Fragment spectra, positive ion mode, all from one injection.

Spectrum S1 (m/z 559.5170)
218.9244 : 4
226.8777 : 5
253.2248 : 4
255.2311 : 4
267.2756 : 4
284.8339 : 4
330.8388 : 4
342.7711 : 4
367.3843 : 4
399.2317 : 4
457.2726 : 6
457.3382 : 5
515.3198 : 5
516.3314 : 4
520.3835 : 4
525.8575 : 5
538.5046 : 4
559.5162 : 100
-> Tentative composition C34H68N2NaO2+. Another ion of the same compound would help confirm this. Elutes at 658 s.

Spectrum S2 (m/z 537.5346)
200.1959 : 8
254.2510 : 7
254.2822 : 8 (C17H36N+)
279.3019 : 7
281.2939 : 25 (C18H37N2+)
282.2812 : 100 (C18H36NO+)
283.2816 : 51
284.2888 : 10
299.1498 : 7
299.3031 : 29
300.3152 : 8
311.2915 : 14
325.8535 : 9
341.3959 : 7
363.7876 : 8
439.4286 : 8 (C27H55N2O2+ loss of C7H14)
494.4238 : 9
519.6035 : 8
-> Tentative composition C34H69N2O2+. Confidence 0.54. Elutes at 663 s.
Candidates for C34H68N2O2 [M+H]+, with the chance of each: N-[2-(hexadecanoylamino)ethyl]hexadecanamide, CCCCCCCCCCCCCCCC(=O)NCCNC(=O)CCCCCCCCCCCCCCC: 29%; none of these: 71%

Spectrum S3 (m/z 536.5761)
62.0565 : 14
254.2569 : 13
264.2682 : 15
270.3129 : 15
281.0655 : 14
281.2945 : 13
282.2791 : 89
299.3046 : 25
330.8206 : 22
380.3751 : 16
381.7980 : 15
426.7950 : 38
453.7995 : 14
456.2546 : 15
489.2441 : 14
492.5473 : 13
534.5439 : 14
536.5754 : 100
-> Tentative composition C36H74NO+. Some main peaks are unassigned, so the spectrum may be mixed. Elutes at 694 s.

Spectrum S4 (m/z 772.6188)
87.0445 : 8 (C4H7O2+)
101.0612 : 6
104.1052 : 8
106.8982 : 8
120.9650 : 7
146.9809 : 14
184.0749 : 100
185.0762 : 19
187.0728 : 8 (C5H16O5P+)
210.0601 : 6
291.2267 : 6
457.2870 : 6
560.5066 : 6 (C36H66NO3+)
585.5310 : 6
709.5297 : 8
710.5176 : 6
769.5678 : 10
772.6079 : 9
-> Likely the lipid PC O-36:2 (C44H86NO7P, [M+H]+). Confidence 0.74. Elutes at 716 s.

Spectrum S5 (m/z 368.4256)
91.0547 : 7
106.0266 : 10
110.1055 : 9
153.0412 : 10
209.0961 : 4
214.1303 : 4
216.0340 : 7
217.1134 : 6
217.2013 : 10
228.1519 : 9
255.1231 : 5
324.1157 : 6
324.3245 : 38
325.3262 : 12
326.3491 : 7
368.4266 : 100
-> Tentative composition C25H54N+. A better scan would help confirm this. Elutes at 758 s.

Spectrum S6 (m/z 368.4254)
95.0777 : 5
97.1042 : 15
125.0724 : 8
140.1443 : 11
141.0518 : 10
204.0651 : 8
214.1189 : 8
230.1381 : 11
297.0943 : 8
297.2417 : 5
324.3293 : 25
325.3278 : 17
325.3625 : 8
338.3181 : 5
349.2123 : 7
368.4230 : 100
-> Tentative composition C25H54N+. A better scan would help confirm this. Elutes at 789 s.

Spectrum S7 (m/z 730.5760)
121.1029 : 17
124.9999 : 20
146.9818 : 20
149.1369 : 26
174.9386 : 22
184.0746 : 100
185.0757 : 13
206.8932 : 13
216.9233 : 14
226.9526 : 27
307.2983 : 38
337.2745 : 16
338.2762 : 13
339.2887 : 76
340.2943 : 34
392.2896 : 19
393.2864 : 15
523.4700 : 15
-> Tentative composition C41H81NO7P+. Elutes at 792 s.

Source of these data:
Mass spectrometer: maXis
Study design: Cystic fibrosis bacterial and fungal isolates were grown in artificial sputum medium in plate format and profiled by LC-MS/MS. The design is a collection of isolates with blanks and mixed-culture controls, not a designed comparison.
Run type: blank
Title: CF Strains ASM Media
